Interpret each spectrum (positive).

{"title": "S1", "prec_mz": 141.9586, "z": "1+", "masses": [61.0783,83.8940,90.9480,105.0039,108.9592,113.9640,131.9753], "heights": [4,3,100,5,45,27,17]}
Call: Likely inorganic or metal-containing ion. Estimated probability 0.80. RT = 0.4 min

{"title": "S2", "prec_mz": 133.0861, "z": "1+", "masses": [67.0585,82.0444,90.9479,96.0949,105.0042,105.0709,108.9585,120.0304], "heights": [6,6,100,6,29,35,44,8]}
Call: Likely formula C6H12O3 ([M+H]+, ion C6H13O3+). Much of the strong signal is not assigned to this ion. RT = 0.4 min

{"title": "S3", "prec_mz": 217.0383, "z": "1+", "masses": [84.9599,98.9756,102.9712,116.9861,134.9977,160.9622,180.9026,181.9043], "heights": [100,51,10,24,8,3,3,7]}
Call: Likely inorganic or metal-containing ion. Estimated probability 0.80. RT = 0.5 min

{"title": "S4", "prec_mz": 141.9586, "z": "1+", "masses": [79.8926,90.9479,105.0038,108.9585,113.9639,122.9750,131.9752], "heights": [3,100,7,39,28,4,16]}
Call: Likely inorganic or metal-containing ion. Estimated probability 0.80. RT = 1.0 min

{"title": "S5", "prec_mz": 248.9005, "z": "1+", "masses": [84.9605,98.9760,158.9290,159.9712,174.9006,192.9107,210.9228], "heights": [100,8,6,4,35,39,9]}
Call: Likely inorganic or metal-containing ion. Estimated probability 0.80. RT = 0.5 min

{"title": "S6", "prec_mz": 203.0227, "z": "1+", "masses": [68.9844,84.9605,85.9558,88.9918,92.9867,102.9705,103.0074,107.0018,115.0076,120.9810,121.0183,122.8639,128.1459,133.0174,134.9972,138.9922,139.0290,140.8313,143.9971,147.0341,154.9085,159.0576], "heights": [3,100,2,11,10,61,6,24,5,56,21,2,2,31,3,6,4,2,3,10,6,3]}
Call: Likely calcium adduct ion: CaC6H11O5+. Estimated probability 0.56. RT = 0.5 min

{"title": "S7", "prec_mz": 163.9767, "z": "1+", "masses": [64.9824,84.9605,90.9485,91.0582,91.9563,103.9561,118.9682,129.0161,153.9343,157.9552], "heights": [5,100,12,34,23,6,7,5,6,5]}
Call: Likely inorganic or metal-containing ion. Estimated probability 0.80. RT = 0.6 min

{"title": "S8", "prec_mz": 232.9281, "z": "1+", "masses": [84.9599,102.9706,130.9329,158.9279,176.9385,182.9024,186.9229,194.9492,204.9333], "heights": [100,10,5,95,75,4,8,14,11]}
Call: Likely inorganic or metal-containing ion. Estimated probability 0.80. RT = 0.5 min

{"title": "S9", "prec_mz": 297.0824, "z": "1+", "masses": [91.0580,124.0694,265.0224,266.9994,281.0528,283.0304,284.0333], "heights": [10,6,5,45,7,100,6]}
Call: Likely iron adduct ion: FeC10H25O4S+. Estimated probability 0.68. RT = 0.3 min

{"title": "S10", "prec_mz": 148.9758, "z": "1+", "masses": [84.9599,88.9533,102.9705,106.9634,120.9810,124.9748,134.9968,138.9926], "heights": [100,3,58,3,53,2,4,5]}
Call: Likely inorganic or metal-containing ion. Estimated probability 0.80. RT = 0.5 min

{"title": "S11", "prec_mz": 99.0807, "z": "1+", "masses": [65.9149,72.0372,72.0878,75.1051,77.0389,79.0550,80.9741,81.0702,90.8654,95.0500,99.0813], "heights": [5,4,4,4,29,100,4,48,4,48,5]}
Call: Likely formula C6H10O ([M+H]+, ion C6H11O+). RT = 0.7 min

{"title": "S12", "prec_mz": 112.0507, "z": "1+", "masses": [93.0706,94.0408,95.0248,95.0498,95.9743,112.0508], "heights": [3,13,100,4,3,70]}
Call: [M+H]+ of C4H5N3O; a weak lead is Cytosine, N=c1ccnc(O)[nH]1 or something close to it. Estimated probability 0.62. RT = 0.9 min.
Assigned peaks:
  112.0508 precursor
  95.0248 C4H3N2O+ (NH3 lost)
  94.0408 C4H4N3+ (H2O lost)
Chance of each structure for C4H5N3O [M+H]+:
  41% Cytosine, N=c1ccnc(O)[nH]1
  59% something else

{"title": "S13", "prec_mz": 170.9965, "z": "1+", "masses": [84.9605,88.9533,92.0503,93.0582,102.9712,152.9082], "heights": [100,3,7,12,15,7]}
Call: Likely inorganic or metal-containing ion. Estimated probability 0.80. RT = 0.5 min

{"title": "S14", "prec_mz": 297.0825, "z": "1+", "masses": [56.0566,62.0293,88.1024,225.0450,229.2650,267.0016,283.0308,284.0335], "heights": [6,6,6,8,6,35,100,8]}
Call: Likely iron adduct ion: FeC10H25O4S+. Estimated probability 0.68. RT = 0.6 min

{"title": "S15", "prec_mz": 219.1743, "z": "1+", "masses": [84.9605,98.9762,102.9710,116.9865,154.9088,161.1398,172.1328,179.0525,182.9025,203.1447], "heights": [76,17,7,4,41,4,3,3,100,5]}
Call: Tentative composition C15H23O+. A better scan would help confirm this. Much of the strong signal is not assigned to this ion. RT = 0.5 min

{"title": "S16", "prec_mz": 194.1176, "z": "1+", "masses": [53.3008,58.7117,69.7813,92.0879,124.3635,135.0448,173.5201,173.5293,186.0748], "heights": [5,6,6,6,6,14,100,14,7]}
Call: The ion is C11H16NO2+. Much of the strong signal is not assigned to this ion. RT = 0.2 min

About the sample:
MS platform: Thermo Fusion
Run details: run type: standard; material: metabolite standards
Project: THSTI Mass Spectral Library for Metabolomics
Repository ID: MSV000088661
